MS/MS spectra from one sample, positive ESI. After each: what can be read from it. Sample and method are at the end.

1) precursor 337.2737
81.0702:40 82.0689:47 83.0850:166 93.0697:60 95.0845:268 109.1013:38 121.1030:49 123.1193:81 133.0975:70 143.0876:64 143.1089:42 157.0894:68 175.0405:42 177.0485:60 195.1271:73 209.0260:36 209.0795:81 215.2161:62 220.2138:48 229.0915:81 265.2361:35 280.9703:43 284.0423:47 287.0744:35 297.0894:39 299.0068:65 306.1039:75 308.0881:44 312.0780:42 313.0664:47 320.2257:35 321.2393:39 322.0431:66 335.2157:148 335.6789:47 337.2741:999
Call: Tentative composition C21H37O3+. RT 6.5 min.

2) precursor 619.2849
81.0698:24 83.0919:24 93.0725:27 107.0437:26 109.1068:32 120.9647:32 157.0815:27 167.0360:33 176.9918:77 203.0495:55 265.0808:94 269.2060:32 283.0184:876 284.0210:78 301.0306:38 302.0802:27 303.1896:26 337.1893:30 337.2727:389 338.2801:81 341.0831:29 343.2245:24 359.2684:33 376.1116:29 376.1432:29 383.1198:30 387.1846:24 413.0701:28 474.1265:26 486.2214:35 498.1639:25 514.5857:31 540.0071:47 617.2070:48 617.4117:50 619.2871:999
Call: Likely the lipid LPI 18:2 (C27H49O12P, [M+Na]+). (p = 0.75). RT 6.5 min.
Fragment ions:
  619.2871 precursor
  337.2727 C21H37O3+
  283.0184 C6H13NaO9P+
  265.0808 C8H19NaO6P+
  176.9918 C3H7NaO5P+

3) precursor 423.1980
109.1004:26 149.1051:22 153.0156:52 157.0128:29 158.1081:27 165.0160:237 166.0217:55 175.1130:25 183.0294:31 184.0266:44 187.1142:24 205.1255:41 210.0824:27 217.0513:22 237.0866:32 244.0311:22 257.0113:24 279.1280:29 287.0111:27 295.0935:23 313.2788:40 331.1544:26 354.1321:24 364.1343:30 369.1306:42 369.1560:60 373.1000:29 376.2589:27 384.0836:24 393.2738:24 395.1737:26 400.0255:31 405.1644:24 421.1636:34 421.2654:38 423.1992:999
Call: Tentative composition C20H32NaO8+. This scan alone may not settle the call. RT 6.5 min.

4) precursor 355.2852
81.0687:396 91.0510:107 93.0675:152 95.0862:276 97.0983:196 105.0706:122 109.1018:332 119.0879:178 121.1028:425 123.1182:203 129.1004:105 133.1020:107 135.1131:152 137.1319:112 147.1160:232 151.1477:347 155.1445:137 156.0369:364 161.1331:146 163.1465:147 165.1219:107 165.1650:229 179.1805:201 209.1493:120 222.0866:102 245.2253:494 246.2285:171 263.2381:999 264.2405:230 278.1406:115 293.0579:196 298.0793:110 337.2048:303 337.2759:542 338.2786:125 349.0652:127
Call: Fragments with one fitting formula: 151.1477 C11H19+, 137.1319 C10H17+, 135.1131 C5H15N2O2+, 109.1018 C8H13+, 95.0862 C7H11+. RT 6.6 min.

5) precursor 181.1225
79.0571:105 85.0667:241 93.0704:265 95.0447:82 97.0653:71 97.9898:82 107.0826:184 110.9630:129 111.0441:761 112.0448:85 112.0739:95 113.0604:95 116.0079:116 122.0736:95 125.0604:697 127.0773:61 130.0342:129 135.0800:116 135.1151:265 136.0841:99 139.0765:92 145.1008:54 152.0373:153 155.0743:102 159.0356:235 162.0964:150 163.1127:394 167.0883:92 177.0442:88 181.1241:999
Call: Neutral losses: H2O to 163.1127, C2H6O to 135.0800, C4H8 to 125.0604, C5H8 to 113.0604. Fragments with one fitting formula: 111.0441 C6H7O2+, 97.0653 C6H9O+, 93.0704 C7H9+. RT 6.7 min.

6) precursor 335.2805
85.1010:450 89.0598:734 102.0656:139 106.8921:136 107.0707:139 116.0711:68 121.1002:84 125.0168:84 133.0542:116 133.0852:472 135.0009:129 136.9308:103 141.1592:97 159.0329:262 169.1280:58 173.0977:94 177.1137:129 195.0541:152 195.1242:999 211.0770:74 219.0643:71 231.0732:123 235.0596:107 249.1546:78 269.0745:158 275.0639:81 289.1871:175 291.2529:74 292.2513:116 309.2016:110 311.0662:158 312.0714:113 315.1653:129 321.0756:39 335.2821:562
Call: Fragments with one fitting formula: 116.0711 C5H10NO2+, 107.0707 C4H11O3+, 102.0656 C3H8N3O+, 89.0598 C4H9O2+, 85.1010 C6H13+. RT 6.7 min.

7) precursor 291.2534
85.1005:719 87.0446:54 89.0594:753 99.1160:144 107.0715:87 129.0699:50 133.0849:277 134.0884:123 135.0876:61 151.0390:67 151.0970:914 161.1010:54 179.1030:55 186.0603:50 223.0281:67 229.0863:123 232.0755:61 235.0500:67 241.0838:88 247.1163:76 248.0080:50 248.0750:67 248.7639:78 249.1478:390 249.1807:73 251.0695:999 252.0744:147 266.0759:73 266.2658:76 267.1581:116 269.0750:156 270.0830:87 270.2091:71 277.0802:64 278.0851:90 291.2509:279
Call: Ion C16H35O4+, likely [M+H]+ of C16H34O4; structure open. Likely class: Organooxygen compounds. (p = 0.94). RT 6.7 min.
Chance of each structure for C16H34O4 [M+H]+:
  15% 2-[2-(2-decoxyethoxy)ethoxy]ethanol, CCCCCCCCCCOCCOCCOCCO
  85% something else
Fragment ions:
  291.2509 precursor
  151.0970 C6H15O4+
  99.1160 C7H15+
  87.0446 C4H7O2+
  85.1005 C6H13+

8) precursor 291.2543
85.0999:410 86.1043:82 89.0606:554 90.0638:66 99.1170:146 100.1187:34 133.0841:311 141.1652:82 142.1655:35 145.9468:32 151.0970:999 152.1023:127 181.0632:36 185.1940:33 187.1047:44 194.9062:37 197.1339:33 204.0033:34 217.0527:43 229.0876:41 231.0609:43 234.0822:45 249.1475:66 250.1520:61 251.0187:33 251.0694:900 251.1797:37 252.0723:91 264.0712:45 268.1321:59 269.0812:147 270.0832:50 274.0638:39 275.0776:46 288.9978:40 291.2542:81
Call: Composition C16H35O4+; not identified further. This scan alone may not settle the call. RT 6.7 min.

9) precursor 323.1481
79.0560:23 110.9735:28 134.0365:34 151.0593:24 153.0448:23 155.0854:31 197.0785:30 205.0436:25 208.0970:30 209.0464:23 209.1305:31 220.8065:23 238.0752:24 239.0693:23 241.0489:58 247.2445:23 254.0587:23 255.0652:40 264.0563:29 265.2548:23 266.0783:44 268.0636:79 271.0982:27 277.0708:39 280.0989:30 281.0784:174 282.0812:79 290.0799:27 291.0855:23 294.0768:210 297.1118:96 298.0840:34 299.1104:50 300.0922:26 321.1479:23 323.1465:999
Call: Fragments with one fitting formula: 155.0854 C12H11+. RT 6.7 min.

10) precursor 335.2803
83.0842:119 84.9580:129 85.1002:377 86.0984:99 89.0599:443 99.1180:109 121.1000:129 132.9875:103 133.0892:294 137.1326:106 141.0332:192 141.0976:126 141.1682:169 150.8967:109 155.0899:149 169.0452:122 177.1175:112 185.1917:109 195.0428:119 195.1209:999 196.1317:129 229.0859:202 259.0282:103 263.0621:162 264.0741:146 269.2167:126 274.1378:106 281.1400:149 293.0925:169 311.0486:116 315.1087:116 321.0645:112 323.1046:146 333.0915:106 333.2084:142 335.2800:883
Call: Tentative composition C18H39O5+. This scan alone may not settle the call. RT 6.7 min.

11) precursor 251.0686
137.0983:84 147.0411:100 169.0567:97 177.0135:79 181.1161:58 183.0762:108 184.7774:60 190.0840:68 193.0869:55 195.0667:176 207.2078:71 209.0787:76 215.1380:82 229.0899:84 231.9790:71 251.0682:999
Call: Tentative composition C9H16O6P+. May be an in-source fragment. RT 6.7 min.

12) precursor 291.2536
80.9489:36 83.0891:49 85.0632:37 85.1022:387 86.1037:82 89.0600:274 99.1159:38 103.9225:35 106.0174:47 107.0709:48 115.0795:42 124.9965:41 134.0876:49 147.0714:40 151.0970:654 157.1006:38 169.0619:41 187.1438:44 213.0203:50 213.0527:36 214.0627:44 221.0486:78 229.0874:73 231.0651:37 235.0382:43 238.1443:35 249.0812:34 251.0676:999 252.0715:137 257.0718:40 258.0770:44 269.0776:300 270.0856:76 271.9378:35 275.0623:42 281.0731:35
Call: Composition C16H35O4+; not identified further. This scan alone may not settle the call. Much of the strong signal is not assigned to this ion. RT 6.7 min.

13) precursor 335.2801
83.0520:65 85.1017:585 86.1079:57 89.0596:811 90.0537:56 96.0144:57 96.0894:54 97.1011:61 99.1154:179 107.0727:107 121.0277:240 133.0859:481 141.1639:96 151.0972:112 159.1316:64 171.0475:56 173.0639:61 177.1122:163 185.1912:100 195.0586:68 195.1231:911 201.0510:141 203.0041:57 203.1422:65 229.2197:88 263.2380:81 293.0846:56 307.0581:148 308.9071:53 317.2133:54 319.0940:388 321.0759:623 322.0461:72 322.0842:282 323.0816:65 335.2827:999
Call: Fragments with one fitting formula: 141.1639 C10H21+, 133.0859 C6H13O3+, 97.1011 C7H13+, 89.0596 C4H9O2+, 85.1017 C6H13+. RT 6.8 min.

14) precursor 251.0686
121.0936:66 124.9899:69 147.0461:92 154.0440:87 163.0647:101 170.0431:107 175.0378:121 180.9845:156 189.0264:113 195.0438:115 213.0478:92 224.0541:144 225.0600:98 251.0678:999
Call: Tentative composition C14H12NaO3+. Another ion of the same compound would help confirm this. RT 6.8 min.

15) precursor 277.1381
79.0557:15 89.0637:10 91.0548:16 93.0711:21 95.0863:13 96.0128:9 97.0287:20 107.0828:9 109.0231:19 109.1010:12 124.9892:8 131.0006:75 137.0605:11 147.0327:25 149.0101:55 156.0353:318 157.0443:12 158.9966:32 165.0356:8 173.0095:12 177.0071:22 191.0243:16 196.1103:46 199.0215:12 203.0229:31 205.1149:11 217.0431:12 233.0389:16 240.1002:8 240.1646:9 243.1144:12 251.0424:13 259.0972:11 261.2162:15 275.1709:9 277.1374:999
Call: Fragments with one fitting formula: 97.0287 C5H5O2+, 91.0548 C7H7+. RT 6.8 min.

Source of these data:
Source: Citrus sinensis
MS platform: maXis 4G
Study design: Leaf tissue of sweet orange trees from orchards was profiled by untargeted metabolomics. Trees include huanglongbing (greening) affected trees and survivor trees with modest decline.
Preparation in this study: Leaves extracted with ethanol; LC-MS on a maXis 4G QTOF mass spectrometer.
Material: leaf
Extract: ethanol
Method: maXis 4G LC-MS
Data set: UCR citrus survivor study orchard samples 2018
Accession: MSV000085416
